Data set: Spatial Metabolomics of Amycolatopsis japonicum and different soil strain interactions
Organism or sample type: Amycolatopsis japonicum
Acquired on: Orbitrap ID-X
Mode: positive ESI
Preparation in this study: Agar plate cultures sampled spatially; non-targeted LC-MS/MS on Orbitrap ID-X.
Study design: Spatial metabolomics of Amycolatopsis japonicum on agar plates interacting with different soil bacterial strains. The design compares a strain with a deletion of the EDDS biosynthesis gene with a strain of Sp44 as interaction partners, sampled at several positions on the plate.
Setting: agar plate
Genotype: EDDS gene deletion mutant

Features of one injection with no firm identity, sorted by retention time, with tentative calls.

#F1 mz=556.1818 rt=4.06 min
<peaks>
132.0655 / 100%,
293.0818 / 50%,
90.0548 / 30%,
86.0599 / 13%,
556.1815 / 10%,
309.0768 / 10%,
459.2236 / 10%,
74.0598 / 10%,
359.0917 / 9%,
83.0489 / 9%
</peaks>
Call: By mass alone: 132.0655 C5H10NO3+, 90.0548 C3H8NO2+, 86.0599 C4H8NO+, 83.0489 C5H7O+, 74.0598 C3H8NO+. No confident formula. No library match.

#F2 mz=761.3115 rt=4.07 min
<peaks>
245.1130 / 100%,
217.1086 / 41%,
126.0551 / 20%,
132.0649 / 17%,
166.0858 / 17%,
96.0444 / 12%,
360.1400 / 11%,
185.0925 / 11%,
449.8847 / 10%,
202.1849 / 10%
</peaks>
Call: By mass alone: 132.0649 C5H10NO3+, 126.0551 C6H8NO2+, 96.0444 C5H6NO+. No confident formula. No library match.

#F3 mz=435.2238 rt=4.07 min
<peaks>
126.0912 / 100% (C7H12NO+),
84.0806 / 53% (C5H10N+),
246.1452 / 43% (C10H20N3O4+ (loss of C11H11NO2)),
189.1234 / 29% (C8H17N2O3+),
120.0806 / 28% (C8H10N+),
86.0963 / 10% (C5H12N+),
162.0913 / 9% (C10H12NO+),
74.0598 / 9% (C3H8NO+),
70.0649 / 7% (C4H8N+),
229.0974 / 7% (C13H13N2O2+)
</peaks>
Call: Likely formula C21H30N4O6 ([M+H]+, ion C21H31N4O6+).
Chance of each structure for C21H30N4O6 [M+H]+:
  CC(=O)NCCCCC(NC(=O)CNC(=O)C(Cc1ccccc1)NC(C)=O)C(=O)O (in silico), p=10%
  other, p=90%

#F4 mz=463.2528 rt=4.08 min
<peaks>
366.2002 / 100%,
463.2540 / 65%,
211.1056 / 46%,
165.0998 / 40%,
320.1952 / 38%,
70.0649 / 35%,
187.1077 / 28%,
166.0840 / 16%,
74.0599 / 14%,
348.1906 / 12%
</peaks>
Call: By mass alone: 74.0599 C3H8NO+, 70.0649 C4H8N+. No confident formula. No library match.

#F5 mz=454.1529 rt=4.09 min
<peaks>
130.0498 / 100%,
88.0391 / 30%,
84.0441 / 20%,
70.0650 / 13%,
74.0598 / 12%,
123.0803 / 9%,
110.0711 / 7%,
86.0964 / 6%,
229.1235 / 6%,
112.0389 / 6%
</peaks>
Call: By mass alone: 130.0498 C5H8NO3+, 123.0803 C8H11O+, 112.0389 C5H6NO2+, 110.0711 C5H8N3+, 88.0391 C3H6NO2+, 86.0964 C5H12N+, 84.0441 C4H6NO+, 74.0598 C3H8NO+, 70.0650 C4H8N+. Ranked ion formulas (unconfirmed): C24H25ClN3O4+ (94% of fragment height). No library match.

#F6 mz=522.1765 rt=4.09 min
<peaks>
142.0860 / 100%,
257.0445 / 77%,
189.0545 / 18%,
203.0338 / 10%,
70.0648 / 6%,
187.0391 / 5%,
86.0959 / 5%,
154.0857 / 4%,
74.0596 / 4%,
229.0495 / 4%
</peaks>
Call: By mass alone: 142.0860 C7H12NO2+, 70.0648 C4H8N+. Ranked ion formulas (unconfirmed): C20H32N3O11S+ (97% of fragment height). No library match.

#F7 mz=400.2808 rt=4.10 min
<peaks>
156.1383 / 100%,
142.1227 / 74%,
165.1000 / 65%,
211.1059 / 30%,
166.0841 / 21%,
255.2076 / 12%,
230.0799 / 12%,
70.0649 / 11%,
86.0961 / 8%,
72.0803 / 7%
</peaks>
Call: By mass alone: 156.1383 C9H18NO+, 142.1227 C8H16NO+, 86.0961 C5H12N+, 72.0803 C4H10N+, 70.0649 C4H8N+. Ranked ion formulas (unconfirmed): C20H38N3O5+ (73% of fragment height). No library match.

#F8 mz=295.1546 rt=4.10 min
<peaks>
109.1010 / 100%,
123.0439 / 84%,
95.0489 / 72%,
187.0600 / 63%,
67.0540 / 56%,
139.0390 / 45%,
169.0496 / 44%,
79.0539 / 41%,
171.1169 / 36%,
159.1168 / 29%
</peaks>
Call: Ranked ion formulas (unconfirmed): C16H23O5+ (100% of fragment height). If right, neutral C16H22O5, [M+H]+. Assuming C16H23O5+: fragments: 187.0600 C8H11O5+, 171.1169 C13H15+, 169.0496 C8H9O4+, 159.1168 C12H15+, 139.0390 C7H7O3+, 123.0439 C7H7O2+, 109.1010 C8H13+, 95.0489 C6H7O+, 79.0539 C6H7+, 67.0540 C5H7+. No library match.

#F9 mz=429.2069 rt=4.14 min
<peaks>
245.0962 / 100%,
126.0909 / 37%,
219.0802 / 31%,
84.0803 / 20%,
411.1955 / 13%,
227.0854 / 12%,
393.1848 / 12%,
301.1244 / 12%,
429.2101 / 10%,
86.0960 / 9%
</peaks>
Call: Precursor loses H2O to 411.1955, 2 H2O to 393.1848. By mass alone: 126.0909 C7H12NO+, 86.0960 C5H12N+, 84.0803 C5H10N+. No confident formula. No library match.

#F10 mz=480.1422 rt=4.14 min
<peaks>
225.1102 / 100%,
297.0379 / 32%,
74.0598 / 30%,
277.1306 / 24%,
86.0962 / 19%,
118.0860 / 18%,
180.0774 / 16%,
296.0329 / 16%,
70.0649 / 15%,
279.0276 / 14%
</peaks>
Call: By mass alone: 118.0860 C5H12NO2+, 86.0962 C5H12N+, 74.0598 C3H8NO+, 70.0649 C4H8N+. No confident formula. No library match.

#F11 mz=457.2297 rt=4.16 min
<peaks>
197.0921 / 100% (C9H13N2O3+),
102.0548 / 56% (C4H8NO2+),
86.0962 / 34% (C5H12N+),
84.0442 / 30% (C4H6NO+),
70.0650 / 22% (C4H8N+),
127.0863 / 16% (C6H11N2O+),
74.0597 / 13% (C3H8NO+),
130.0499 / 12% (C5H8NO3+),
132.1017 / 11% (C6H14NO2+),
72.0805 / 10% (C4H10N+)
</peaks>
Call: Likely formula C20H32N4O8 ([M+H]+, ion C20H33N4O8+).

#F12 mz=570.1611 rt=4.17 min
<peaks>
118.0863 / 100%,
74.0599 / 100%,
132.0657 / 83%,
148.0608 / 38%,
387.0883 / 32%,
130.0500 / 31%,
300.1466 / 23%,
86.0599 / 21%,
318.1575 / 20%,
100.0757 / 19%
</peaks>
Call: By mass alone: 148.0608 C5H10NO4+, 132.0657 C5H10NO3+, 130.0500 C5H8NO3+, 118.0863 C5H12NO2+, 100.0757 C5H10NO+, 86.0599 C4H8NO+, 74.0599 C3H8NO+. No confident formula. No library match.

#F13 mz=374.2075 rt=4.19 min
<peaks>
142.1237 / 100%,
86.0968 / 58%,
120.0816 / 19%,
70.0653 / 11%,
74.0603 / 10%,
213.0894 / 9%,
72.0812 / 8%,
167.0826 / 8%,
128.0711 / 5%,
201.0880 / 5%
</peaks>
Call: Tentative composition C20H28N3O4+.

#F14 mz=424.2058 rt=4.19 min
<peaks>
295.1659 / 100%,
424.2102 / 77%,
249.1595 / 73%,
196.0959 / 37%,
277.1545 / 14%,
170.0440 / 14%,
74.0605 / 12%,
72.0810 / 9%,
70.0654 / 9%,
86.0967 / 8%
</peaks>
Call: By mass alone: 86.0967 C5H12N+, 74.0605 C3H8NO+, 72.0810 C4H10N+, 70.0654 C4H8N+. No confident formula. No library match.

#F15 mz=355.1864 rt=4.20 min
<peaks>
224.0923 / 100% (C11H14NO4+ (loss of C6H13NO2)),
198.1126 / 74% (C10H16NO3+ (loss of C7H11NO3)),
244.1184 / 57% (C11H18NO5+ (loss of C6H9NO)),
130.0499 / 48% (C5H8NO3+),
178.0863 / 48% (C10H12NO2+ (loss of C7H15NO4)),
150.0915 / 28% (C9H12NO+),
86.0962 / 26% (C5H12N+),
74.0597 / 20% (C3H8NO+),
112.0755 / 18% (C6H10NO+),
69.0696 / 18% (C5H9+)
</peaks>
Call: Tentative composition C17H27N2O6+.

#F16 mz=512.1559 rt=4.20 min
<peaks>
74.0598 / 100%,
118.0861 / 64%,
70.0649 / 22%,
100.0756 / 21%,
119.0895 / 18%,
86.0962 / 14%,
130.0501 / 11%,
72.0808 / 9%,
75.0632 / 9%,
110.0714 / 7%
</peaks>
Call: By mass alone: 130.0501 C5H8NO3+, 118.0861 C5H12NO2+, 110.0714 C5H8N3+, 100.0756 C5H10NO+, 86.0962 C5H12N+, 74.0598 C3H8NO+, 72.0808 C4H10N+, 70.0649 C4H8N+. No confident formula. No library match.

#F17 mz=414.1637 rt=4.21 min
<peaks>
317.1120 / 100% (C16H17N2O5+ (loss of C3H8NNaO)),
414.1648 / 83% (precursor),
128.0317 / 47% (C3H7NNaO3+),
299.1012 / 28%,
271.1066 / 23%,
287.1013 / 19%,
230.0796 / 18% (C11H13NNaO3+ (loss of C8H12N2O3)),
86.0961 / 18% (C5H12N+),
70.0649 / 18% (C4H8N+),
74.0597 / 15% (C3H8NO+)
</peaks>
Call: Tentative composition C19H25N3NaO6+.

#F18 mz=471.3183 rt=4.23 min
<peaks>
114.0911 / 100% (C6H12NO+),
213.1600 / 73% (C11H21N2O2+),
241.1549 / 23% (C12H21N2O3+),
86.0961 / 20% (C5H12N+),
70.0648 / 11% (C4H8N+),
231.1706 / 10% (C11H23N2O3+),
74.0598 / 4% (C3H8NO+),
72.0805 / 4% (C4H10N+),
229.1547 / 4% (C11H21N2O3+),
354.2393 / 4% (C18H32N3O4+ (loss of C5H11NO2))
</peaks>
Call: Tentative composition C23H43N4O6+.
Chance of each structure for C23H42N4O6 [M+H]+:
  COC(=O)C(NC(=O)C(NC(=O)C(NC(=O)C(NC(C)=O)C(C)C)C(C)C)C(C)C)C(C)C, p=11%
  CCC(C)C(NC(=O)C(NC(=O)C(NC(=O)C(NC=O)C(C)C)C(C)CC)C(C)C)C(=O)O (in silico), p=4%
  CCC(C)C(NC=O)C(=O)NC(C(=O)NC(C(=O)NC(C(=O)O)C(C)C)C(C)C)C(C)CC (in silico), p=3%
  other, p=82%

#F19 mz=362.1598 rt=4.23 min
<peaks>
120.0807 / 100% (C8H10N+),
116.0705 / 87% (C5H10NO2+),
70.0649 / 69% (C4H8N+),
88.0755 / 37% (C4H10NO+),
132.1019 / 34% (C6H14NO2+),
173.0926 / 17%,
273.0759 / 13% (C15H13O5+ (loss of C4H11NO)),
72.0806 / 10% (C4H10N+),
74.0599 / 10% (C3H8NO+),
229.0507 / 9%
</peaks>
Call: Tentative composition C19H24NO6+.

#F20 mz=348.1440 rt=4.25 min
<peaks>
74.0597 / 100% (C3H8NO+),
118.0861 / 38% (C5H12NO2+),
273.0764 / 26% (C15H13O5+ (loss of C3H9NO)),
229.0500 / 21% (C13H9O4+ (loss of C5H13NO2)),
217.0499 / 21% (C12H9O4+ (loss of C6H13NO2)),
227.0707 / 20% (C14H11O3+ (loss of C4H11NO3)),
245.0813 / 14% (C14H13O4+ (loss of C4H9NO2)),
143.0491 / 7% (C10H7O+),
183.0806 / 5% (C13H11O+ (loss of C5H11NO5)),
281.0819 / 5%
</peaks>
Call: Tentative composition C18H22NO6+.

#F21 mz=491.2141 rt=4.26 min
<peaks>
187.1090 / 100%,
70.0654 / 82% (C4H8N+),
120.0815 / 24% (C8H10N+),
74.0602 / 20% (C3H8NO+),
86.0968 / 20% (C5H12N+),
162.0922 / 14% (C10H12NO+),
118.0868 / 12% (C5H12NO2+),
72.0809 / 10% (C4H10N+),
116.0710 / 8% (C5H10NO2+),
185.0934 / 7%
</peaks>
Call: Tentative composition C23H31N4O8+.
Chance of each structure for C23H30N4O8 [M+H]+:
  CC(=O)NC(Cc1ccccc1)C(=O)NC(CC(=O)O)C(=O)N1CCCC1C(=O)NC(C)C(=O)O (in silico), p=10%
  other, p=90%

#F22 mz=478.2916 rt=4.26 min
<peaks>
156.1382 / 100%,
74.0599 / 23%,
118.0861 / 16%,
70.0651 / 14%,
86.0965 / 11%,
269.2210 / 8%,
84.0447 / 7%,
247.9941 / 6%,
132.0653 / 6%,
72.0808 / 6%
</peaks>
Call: By mass alone: 156.1382 C9H18NO+, 132.0653 C5H10NO3+, 118.0861 C5H12NO2+, 86.0965 C5H12N+, 84.0447 C4H6NO+, 74.0599 C3H8NO+, 72.0808 C4H10N+, 70.0651 C4H8N+. Ranked ion formulas (unconfirmed): C25H40N3O6+ (82% of fragment height). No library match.

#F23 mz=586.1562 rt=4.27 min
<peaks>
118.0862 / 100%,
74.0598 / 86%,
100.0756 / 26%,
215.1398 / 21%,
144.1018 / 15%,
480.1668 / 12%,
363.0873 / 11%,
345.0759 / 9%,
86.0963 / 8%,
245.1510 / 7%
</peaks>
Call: By mass alone: 144.1018 C7H14NO2+, 118.0862 C5H12NO2+, 100.0756 C5H10NO+, 86.0963 C5H12N+, 74.0598 C3H8NO+. No confident formula. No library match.

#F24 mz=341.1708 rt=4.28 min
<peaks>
150.0913 / 100% (C9H12NO+ (loss of C7H13NO5)),
196.0969 / 38% (C10H14NO3+ (loss of C6H11NO3)),
178.0864 / 27% (C10H12NO2+ (loss of C6H13NO4)),
112.0755 / 23% (C6H10NO+),
72.0804 / 17% (C4H10N+),
184.0966 / 11% (C9H14NO3+ (loss of C7H11NO3)),
70.0650 / 10% (C4H8N+),
86.0964 / 9% (C5H12N+),
210.0758 / 9% (C10H12NO4+ (loss of C6H13NO2)),
122.0964 / 8% (C8H12N+)
</peaks>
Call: Likely formula C16H24N2O6 ([M+H]+, ion C16H25N2O6+).

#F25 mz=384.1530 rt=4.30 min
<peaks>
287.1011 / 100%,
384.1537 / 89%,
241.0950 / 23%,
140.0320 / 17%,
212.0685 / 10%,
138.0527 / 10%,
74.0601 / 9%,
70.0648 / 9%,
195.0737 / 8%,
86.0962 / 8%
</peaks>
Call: By mass alone: 86.0962 C5H12N+, 74.0601 C3H8NO+, 70.0648 C4H8N+. Ranked ion formulas (unconfirmed): C18H21F3N3O3+ (88% of fragment height). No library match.

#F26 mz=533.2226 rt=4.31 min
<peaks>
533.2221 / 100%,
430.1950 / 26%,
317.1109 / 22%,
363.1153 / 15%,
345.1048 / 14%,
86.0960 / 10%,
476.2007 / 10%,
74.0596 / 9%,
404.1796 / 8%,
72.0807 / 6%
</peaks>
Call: Precursor loses C5H7NO3 to 404.1796. By mass alone: 86.0960 C5H12N+, 74.0596 C3H8NO+, 72.0807 C4H10N+. Ranked ion formulas (unconfirmed): C29H33N4O4S+ (96% of fragment height). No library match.

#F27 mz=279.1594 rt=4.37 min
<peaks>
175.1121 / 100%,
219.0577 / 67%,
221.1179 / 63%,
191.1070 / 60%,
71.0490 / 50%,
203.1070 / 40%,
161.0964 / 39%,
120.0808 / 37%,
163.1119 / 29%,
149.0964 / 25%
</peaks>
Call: By mass alone: 163.1119 C11H15O+, 149.0964 C10H13O+, 120.0808 C8H10N+, 71.0490 C4H7O+. No confident formula. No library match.

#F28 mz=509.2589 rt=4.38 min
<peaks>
509.2578 / 100% (precursor),
334.2100 / 93% (C16H29N3NaO3+ (loss of C6H9NO5)),
380.2156 / 64% (C17H31N3NaO5+ (loss of C5H7NO3)),
267.1315 / 61% (C11H20N2NaO4+),
362.2049 / 21% (C17H29N3NaO4+ (loss of C5H9NO4)),
221.1261 / 20% (C10H18N2NaO2+),
248.1370 / 11% (C11H19N3NaO2+),
86.0962 / 8% (C5H12N+),
249.1209 / 8% (C11H18N2NaO3+),
136.0759 / 5% (C8H10NO+)
</peaks>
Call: Tentative composition C22H38N4NaO8+.

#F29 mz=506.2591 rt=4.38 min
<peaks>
393.1761 / 100% (C18H25N4O6+ (loss of C4H12NNaO)),
294.1071 / 64% (C13H19NaO6+•),
506.2601 / 61% (precursor),
74.0598 / 22% (C3H8NO+),
347.1693 / 18% (C15H24N4NaO4+ (loss of C7H13NO3)),
86.0963 / 12% (C5H12N+),
70.0649 / 12% (C4H8N+),
118.0860 / 8% (C5H12NO2+),
72.0807 / 8% (C4H10N+),
407.1898 / 7% (C17H28N4NaO6+ (loss of C5H9NO))
</peaks>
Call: Tentative composition C22H37N5NaO7+.

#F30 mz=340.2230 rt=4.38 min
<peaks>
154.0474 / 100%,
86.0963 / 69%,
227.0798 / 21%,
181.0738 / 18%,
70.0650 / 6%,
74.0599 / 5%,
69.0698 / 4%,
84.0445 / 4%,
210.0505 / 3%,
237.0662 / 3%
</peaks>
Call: By mass alone: 86.0963 C5H12N+, 70.0650 C4H8N+. No confident formula. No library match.
